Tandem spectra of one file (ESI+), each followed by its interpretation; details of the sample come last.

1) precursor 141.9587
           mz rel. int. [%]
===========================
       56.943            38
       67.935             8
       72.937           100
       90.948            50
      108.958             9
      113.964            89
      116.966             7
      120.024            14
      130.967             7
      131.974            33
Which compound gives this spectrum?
Likely inorganic or metal-containing ion. (p = 0.80). tR 2 s.

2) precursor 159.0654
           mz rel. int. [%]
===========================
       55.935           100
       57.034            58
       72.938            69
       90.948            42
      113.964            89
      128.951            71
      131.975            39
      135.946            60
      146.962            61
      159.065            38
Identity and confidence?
Ion formula probably C7H11O4+. This scan alone may not settle the call. Some main peaks are unassigned, so the spectrum may be mixed. tR 3 s.

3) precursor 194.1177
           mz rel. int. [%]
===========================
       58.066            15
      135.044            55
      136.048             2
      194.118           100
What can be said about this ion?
[M]+ of C11H16NO2; best candidate, uncertain: (4-carboxyphenyl)methyl-trimethylazanium, C[N+](C)(C)Cc1ccc(C(=O)O)cc1. (p = 0.58). tR 3 s.
Structure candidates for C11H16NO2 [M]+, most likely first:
- (4-carboxyphenyl)methyl-trimethylazanium, C[N+](C)(C)Cc1ccc(C(=O)O)cc1: 58%
- (3-carboxyphenyl)methyl-trimethylazanium, C[N+](C)(C)Cc1cccc(C(=O)O)c1: 6%
- none of these: 36%
Annotated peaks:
- m/z 58.066 C3H8N+
- m/z 135.044 C8H7O2+ (C3H9N lost)
- m/z 194.118 C11H16NO2+ precursor

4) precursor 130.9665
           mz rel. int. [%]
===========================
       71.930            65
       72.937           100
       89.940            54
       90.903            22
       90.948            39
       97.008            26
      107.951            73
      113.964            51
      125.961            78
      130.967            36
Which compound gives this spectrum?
Likely iron adduct ion: FeC2H5NO2+. (p = 0.97). tR 3 s.

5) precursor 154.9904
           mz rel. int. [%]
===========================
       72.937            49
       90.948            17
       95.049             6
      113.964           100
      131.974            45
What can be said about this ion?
Likely inorganic or metal-containing ion. (p = 0.80). tR 4 s.

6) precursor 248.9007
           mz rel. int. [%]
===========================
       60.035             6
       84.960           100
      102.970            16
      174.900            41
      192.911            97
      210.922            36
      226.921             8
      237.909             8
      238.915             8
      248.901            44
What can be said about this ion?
Likely inorganic or metal-containing ion. (p = 0.80). tR 4 s.

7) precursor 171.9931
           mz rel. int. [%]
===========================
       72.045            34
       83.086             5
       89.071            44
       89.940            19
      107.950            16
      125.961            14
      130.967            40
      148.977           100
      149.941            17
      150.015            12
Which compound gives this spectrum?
Likely inorganic or metal-containing ion. (p = 0.80). tR 4 s.

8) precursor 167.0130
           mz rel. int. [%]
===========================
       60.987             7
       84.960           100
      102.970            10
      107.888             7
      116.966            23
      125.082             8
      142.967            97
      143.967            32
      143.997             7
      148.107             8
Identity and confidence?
Likely inorganic or metal-containing ion. (p = 0.80). tR 5 s.

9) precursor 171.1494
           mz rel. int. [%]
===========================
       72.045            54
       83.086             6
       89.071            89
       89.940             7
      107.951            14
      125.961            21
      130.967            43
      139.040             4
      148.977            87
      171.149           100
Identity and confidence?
[M+H]+ of C9H18N2O; best candidate, uncertain: 3-Cyclohexyl-1,1-dimethylurea, CN(C)C(=O)NC1CCCCC1. tR 6 s.

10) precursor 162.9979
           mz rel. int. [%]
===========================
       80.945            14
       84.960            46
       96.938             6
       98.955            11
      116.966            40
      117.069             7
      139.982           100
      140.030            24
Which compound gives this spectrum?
Likely inorganic or metal-containing ion. (p = 0.80). tR 8 s.

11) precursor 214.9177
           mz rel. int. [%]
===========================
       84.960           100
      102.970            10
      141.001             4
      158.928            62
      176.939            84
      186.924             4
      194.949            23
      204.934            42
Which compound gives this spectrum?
Likely inorganic or metal-containing ion. (p = 0.80). tR 8 s.

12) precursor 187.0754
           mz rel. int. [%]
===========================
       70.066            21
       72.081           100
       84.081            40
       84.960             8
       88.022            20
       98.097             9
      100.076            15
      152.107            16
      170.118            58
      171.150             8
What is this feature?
Fragments with one fitting formula: 152.107 C9H14NO+, 98.097 C6H12N+, 84.081 C5H10N+, 72.081 C4H10N+, 70.066 C4H8N+. Possible markers: 84.081 (lysine or pipecolate immonium), 70.066 (proline immonium). tR 13 s.

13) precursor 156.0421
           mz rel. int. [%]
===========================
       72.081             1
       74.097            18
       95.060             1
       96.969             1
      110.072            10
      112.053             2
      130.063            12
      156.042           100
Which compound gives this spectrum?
Likely inorganic or metal-containing ion. This scan alone may not settle the call. (p = 0.70). tR 14 s.

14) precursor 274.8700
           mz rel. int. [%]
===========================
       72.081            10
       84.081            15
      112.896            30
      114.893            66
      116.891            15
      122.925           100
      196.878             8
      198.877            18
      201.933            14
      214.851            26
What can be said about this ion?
Likely inorganic or metal-containing ion. (p = 0.80). tR 15 s.

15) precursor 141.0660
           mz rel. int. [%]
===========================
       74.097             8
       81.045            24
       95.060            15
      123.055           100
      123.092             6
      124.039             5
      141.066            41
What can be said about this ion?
[M+H]+ of C6H8N2O2; best candidate, uncertain: imidazole propionate, O=C(O)CCc1c[nH]cn1. Likely class: Azoles. (p = 0.52). tR 16 s.
Structure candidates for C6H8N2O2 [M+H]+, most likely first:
- imidazole propionate, O=C(O)CCc1c[nH]cn1: 52%
- 2-(1,2-dihydropyrazin-2-yl)acetic acid, O=C(O)CC1C=NC=CN1: 5%
- none of these: 43%
Annotated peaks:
- m/z 81.045 C4H5N2+ (C2H4O2 lost)
- m/z 95.060 C5H7N2+ (CH2O2 lost)
- m/z 123.055 C6H7N2O+ (H2O lost)
- m/z 124.039 C6H6NO2+ (NH3 lost)
- m/z 141.066 C6H9N2O2+ precursor

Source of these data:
Sample origin: Homo sapiens
MS platform: Q Exactive
Study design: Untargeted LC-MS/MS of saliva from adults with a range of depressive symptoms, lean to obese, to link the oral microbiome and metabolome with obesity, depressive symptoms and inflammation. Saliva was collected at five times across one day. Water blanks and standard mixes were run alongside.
Sample metadata: material: saliva; time: 16:00 h; extract: 80% methanol
Title: SEED - Saliva Dataset
